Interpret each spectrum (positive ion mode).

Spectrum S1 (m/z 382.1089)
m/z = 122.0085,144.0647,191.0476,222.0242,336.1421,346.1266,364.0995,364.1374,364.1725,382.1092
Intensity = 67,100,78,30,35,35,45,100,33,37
By mass alone: 144.0647 C6H10NO3+. RT 2.9 min.

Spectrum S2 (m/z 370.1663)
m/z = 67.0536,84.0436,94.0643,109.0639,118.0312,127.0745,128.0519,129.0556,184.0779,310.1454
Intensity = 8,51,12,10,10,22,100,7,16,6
Likely formula C18H27NO5S ([M+H]+, ion C18H28NO5S+). (p = 0.84). RT 5.2 min.
Assigned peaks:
  310.1454: C16H24NO3S+
  184.0779: C9H14NOS+
  128.0519: C6H10NS+
  127.0745: C7H11O2+
  118.0312: C4H8NOS+
  109.0639: C7H9O+
  94.0643: C6H8N+
  84.0436: C4H6NO+
  67.0536: C5H7+

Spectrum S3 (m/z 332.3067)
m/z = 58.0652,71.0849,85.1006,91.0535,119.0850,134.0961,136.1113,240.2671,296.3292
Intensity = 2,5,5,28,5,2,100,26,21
Neutral losses: HCl to 296.3292. By mass alone: 136.1113 C9H14N+, 91.0535 C7H7+. RT 9.0 min.

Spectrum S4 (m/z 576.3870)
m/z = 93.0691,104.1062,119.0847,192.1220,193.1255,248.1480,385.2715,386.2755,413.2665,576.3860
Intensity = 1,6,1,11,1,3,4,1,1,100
Ion formula probably C33H54NO7+. (p = 0.82). RT 9.0 min.
Assigned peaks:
  576.3860: precursor
  413.2665: C26H37O4+
  385.2715: C25H37O3+
  248.1480: C11H22NO5+
  192.1220: C8H18NO4+
  119.0847: C9H11+
  104.1062: C5H14NO+
  93.0691: C7H9+

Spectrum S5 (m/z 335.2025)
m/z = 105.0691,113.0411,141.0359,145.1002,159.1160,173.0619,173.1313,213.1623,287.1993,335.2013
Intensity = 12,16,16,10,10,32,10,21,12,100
Ion formula probably C20H31O2S+. (p = 0.65). RT 10.4 min.
Assigned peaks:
  335.2013: precursor
  287.1993: C19H27O2+
  213.1623: C16H21+
  173.1313: C13H17+
  173.0619: C8H13O2S+
  159.1160: C12H15+
  145.1002: C11H13+
  141.0359: C7H9OS+
  113.0411: C6H9S+
  105.0691: C8H9+

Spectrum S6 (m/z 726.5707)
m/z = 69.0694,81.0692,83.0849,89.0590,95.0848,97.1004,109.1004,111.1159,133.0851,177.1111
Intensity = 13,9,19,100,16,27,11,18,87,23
Tentatively CCCCCCCCC=CCCCCCCCCOCCOCCOCCOCCOCCOCCOCCOCCOCCOCCO or a related isomer (C38H76O11, [M+NH4]+). (p = 0.62). RT 11.1 min.
Ranked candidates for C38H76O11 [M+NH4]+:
  CCCCCCCCC=CCCCCCCCCOCCOCCOCCOCCOCCOCCOCCOCCOCCOCCO, p=62%
  other, p=38%
Assigned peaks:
  111.1159: C8H15+
  109.1004: C8H13+
  97.1004: C7H13+
  95.0848: C7H11+
  83.0849: C6H11+
  81.0692: C6H9+
  69.0694: C5H9+

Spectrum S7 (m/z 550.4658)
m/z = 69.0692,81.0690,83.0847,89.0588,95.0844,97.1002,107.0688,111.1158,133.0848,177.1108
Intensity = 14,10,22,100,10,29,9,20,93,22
Tentatively CCCCCCCCC=CCCCCCCCCOCCOCCOCCOCCOCCOCCO or a related isomer (C30H60O7, [M+NH4]+). Class: Organooxygen compounds. (p = 0.62). RT 11.2 min.
Ranked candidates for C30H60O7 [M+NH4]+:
  CCCCCCCCC=CCCCCCCCCOCCOCCOCCOCCOCCOCCO, p=62%
  other, p=38%
Assigned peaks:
  111.1158: C8H15+
  107.0688: C4H11O3+
  97.1002: C7H13+
  95.0844: C7H11+
  83.0847: C6H11+
  81.0690: C6H9+
  69.0692: C5H9+

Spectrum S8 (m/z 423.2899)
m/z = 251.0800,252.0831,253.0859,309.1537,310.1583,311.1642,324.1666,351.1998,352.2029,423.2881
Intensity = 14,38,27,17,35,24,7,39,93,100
Ion formula probably C27H37N2O2+. The selected precursor is its M+2 isotope peak. RT 11.8 min.

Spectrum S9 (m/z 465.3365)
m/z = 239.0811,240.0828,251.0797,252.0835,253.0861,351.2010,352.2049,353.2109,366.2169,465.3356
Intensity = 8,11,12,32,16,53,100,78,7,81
Ion formula probably C30H43N2O2+. The selected precursor is its M+2 isotope peak. RT 12.7 min.

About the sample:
Source given for the study: environmental samples
Mass spectrometer: LTQ Orbitrap Elite
Sample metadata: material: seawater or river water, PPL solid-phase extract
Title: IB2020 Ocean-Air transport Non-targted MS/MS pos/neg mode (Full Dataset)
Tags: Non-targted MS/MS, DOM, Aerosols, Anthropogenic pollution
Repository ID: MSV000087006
